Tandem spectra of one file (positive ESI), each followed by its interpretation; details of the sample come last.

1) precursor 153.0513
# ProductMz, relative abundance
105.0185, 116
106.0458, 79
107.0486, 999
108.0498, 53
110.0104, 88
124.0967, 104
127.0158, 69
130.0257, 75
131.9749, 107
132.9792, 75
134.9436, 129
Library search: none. No formula scored well. By mass alone: 105.0185 C3H5O4+. tR 1.5 min.

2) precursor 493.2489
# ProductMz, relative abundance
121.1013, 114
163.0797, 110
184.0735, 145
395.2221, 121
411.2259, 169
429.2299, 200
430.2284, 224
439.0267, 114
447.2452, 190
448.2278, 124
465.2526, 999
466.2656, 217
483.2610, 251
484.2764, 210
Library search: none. No formula scored well. Losses from the precursor: CO to 465.2526, CH3NO to 448.2278. By mass alone: 121.1013 C9H13+. tR 4.6 min.

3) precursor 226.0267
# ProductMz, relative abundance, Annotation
149.0977, 123, 
156.0012, 97, 
162.0157, 130, 
163.0012, 150, 
165.1013, 90, 
165.9965, 110, 
180.0209, 999, C9H7ClNO+ (CH2O2 lost)
181.0231, 166, 
182.0153, 113, 
182.8698, 107, 
184.9923, 97, 
194.2216, 103, 
202.9776, 143, 
208.0155, 386, C10H7ClNO2+ (H2O lost)
Tentative composition C10H9ClNO3+. tR 2.9 min.

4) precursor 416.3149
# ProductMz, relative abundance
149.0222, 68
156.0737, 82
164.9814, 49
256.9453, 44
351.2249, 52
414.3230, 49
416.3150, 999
Tentative composition C24H43NNaO3+. This ion alone may not settle the call. tR 7.4 min.

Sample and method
Sample origin: Homo sapiens
Mass spectrometer: impact
Preparation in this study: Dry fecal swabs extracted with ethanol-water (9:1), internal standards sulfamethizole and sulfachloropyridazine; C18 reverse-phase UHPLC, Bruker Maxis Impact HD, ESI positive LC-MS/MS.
Time: day 12
Clinical group: healthy
Extract: ethanol-water (9:1)
Method: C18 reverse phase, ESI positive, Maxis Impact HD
Material: feces
Data set: Malawi Legume Study
